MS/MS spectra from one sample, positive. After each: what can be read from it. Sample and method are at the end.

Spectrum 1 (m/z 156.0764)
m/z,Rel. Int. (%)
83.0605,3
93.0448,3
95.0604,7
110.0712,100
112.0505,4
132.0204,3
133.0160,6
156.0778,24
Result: Assigned ions: 110.0712 C5H8N3+, 95.0604 C5H7N2+. [M+H]+ of C6H9N3O2, probably histidine, NC(Cc1c[nH]cn1)C(=O)O. Estimated probability 0.88. Observed at 0.4 min.
Structure candidates for C6H9N3O2 [M+H]+, most likely first: histidine, NC(Cc1c[nH]cn1)C(=O)O, p=88%; not listed, p=12%

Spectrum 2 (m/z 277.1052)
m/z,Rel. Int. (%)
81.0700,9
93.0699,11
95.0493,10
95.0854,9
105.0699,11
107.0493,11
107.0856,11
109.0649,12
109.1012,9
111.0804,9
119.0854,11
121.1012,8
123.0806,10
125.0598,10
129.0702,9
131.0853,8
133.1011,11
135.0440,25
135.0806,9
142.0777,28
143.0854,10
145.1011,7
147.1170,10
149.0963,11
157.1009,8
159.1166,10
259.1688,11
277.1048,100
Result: Best ion formula, uncertain: C13H18NaO5+. Another ion of the same compound would help confirm this. Estimated probability 0.80. Observed at 3.5 min.

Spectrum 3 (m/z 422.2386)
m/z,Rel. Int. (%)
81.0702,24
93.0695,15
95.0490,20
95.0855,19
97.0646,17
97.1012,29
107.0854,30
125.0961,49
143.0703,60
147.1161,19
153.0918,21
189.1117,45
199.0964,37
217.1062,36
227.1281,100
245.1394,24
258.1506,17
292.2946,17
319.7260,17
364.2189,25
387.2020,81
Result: Peaks explained: 387.2020 C19H31O8+, 227.1281 C12H19O4+, 143.0703 C7H11O3+. Best ion formula, uncertain: C19H36NO9+. Observed at 3.9 min.

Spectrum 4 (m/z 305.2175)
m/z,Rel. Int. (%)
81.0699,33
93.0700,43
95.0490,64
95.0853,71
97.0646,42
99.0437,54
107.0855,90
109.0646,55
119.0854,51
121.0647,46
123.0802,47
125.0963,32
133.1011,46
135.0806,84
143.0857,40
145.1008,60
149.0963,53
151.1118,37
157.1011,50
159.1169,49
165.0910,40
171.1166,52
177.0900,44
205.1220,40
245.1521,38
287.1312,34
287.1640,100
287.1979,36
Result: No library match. Formula: undetermined. Fragments with one fitting formula: 99.0437 C5H7O2+, 95.0853 C7H11+, 95.0490 C6H7O+. Observed at 4.0 min.

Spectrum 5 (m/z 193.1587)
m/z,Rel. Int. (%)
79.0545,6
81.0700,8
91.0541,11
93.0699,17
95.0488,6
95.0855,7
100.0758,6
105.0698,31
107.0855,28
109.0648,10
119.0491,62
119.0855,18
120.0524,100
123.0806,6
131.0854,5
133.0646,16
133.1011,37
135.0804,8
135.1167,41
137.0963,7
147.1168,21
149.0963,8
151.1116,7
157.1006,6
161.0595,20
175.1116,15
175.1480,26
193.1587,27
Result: Assigned ions: 175.1480 C13H19+, 147.1168 C11H15+, 135.1167 C10H15+, 133.1011 C10H13+, 107.0855 C8H11+, 105.0698 C8H9+. Ion formula C13H21O+; adduct and structure open. Estimated probability 1.00. Observed at 4.2 min.

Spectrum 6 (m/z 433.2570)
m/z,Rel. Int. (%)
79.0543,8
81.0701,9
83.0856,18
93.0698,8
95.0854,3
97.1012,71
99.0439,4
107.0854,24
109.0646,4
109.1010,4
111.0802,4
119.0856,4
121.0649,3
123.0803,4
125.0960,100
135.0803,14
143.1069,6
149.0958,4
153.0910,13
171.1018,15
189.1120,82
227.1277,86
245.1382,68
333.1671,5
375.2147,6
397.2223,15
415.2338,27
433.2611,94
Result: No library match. Ranked ion formulas (unconfirmed): C25H37O6+ (score 0.14, explains 85%). Fragments with one fitting formula: 125.0960 C8H13O+, 107.0854 C8H11+, 97.1012 C7H13+. Observed at 4.3 min.

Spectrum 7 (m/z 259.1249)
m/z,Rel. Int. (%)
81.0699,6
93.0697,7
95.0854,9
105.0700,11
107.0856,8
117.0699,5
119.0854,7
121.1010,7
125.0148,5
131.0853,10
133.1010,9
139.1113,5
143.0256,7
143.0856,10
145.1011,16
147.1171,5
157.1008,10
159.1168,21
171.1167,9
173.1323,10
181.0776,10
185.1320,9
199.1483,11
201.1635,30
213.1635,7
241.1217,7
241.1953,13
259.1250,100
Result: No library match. Formula: undetermined. Losses from the precursor: C6H6 to 181.0776. Fragments with one fitting formula: 159.1168 C12H15+, 145.1011 C11H13+, 105.0700 C8H9+. Observed at 4.5 min.

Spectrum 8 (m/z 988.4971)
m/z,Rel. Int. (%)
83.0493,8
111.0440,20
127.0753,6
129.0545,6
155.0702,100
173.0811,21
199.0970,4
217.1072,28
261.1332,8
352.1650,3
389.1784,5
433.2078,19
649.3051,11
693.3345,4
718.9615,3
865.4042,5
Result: Fragments: 649.3051 C30H49O15+, 433.2078 C20H33O10+, 217.1072 C10H17O5+, 173.0811 C8H13O4+, 155.0702 C8H11O3+, 111.0440 C6H7O2+. Likely formula C44H74O23 ([M+NH4]+, ion C44H78NO23+). Estimated probability 0.77. Observed at 4.7 min.

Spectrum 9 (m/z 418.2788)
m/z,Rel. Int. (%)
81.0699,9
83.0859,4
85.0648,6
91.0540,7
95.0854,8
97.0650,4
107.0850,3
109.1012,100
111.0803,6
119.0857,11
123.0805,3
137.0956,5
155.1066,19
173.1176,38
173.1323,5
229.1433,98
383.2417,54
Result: Peaks explained: 229.1433 C12H21O4+, 109.1012 C8H13+. Best ion formula, uncertain: C21H40NO7+. Estimated probability 0.56. Observed at 5.0 min.

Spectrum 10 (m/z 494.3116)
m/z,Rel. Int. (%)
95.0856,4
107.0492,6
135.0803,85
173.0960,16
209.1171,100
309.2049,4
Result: Fragment formulas: 209.1171 C12H17O3+, 173.0960 C12H13O+, 135.0803 C9H11O+. [M+NH4]+ of C27H40O7, probably CCCCOCCOCC(O)COc1ccc(C(C)(C)c2ccc(OCC(O)CO)cc2)cc1. Estimated probability 0.77. Observed at 5.1 min.
Structure candidates for C27H40O7 [M+NH4]+, most likely first: CCCCOCCOCC(O)COc1ccc(C(C)(C)c2ccc(OCC(O)CO)cc2)cc1, p=77%; not listed, p=23%

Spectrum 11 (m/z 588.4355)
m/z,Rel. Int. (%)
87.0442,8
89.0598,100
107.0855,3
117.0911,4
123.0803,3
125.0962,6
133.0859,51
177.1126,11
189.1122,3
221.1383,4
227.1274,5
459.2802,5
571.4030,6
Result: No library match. Formula: undetermined. Fragments with one fitting formula: 133.0859 C6H13O3+, 89.0598 C4H9O2+, 87.0442 C4H7O2+. Commonly read as 133.0859 (polyethylene glycol unit), 89.0598 (polyethylene glycol unit), though other structures fit. Observed at 5.2 min.

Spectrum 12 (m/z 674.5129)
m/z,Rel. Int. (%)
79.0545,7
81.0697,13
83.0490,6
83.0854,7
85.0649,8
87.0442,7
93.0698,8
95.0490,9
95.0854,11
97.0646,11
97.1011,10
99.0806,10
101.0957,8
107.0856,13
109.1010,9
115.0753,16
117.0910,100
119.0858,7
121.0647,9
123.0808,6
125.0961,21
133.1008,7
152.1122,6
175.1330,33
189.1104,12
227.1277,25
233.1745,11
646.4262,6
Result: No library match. Ranked ion formulas (unconfirmed): C37H73NO7P+ (score 0.74, explains 95%); C44H68NO4+ (score 0.12, explains 95%). The first would be C37H72NO7P as [M+H]+. Assuming C37H73NO7P+: assigned ions: 227.1277 C12H19O4+, 175.1330 C9H19O3+, 125.0961 C8H13O+, 117.0910 C6H13O2+. Observed at 5.2 min.

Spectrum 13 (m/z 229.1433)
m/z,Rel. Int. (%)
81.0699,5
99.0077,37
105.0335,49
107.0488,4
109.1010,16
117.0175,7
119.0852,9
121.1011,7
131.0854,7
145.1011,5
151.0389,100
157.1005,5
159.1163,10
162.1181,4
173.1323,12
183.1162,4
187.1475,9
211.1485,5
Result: Peaks explained: 131.0854 C10H11+, 119.0852 C9H11+, 117.0175 C4H5O4+, 109.1010 C8H13+, 105.0335 C7H5O+, 99.0077 C4H3O3+. Likely formula C12H20O4 ([M+H]+, ion C12H21O4+). Observed at 5.6 min.

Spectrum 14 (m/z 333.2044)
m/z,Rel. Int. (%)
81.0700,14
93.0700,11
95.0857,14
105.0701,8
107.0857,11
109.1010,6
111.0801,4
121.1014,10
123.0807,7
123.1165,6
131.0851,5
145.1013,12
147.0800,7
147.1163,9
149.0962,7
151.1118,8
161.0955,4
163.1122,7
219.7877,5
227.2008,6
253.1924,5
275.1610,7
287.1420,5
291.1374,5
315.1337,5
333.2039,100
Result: Best ion formula, uncertain: C18H30NaO4+. Another ion of the same compound would help confirm this. Estimated probability 0.78. Observed at 5.7 min.

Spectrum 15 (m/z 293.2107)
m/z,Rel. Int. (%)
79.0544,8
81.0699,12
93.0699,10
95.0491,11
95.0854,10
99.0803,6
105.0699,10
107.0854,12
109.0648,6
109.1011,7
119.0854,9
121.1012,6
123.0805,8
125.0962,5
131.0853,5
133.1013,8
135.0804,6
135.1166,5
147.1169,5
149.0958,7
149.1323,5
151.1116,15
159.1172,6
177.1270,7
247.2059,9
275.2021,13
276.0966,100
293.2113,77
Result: Main product ions: 151.1116 C10H15O+, 107.0854 C8H11+, 95.0491 C6H7O+, 81.0699 C6H9+. Ion formula C18H29O3+; adduct and structure open. Observed at 5.7 min.

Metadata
Species named by the depositors: Homo sapiens
Acquired on: Q Exactive
Run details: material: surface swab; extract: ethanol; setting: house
Study: Homechem LCMS data
Tags: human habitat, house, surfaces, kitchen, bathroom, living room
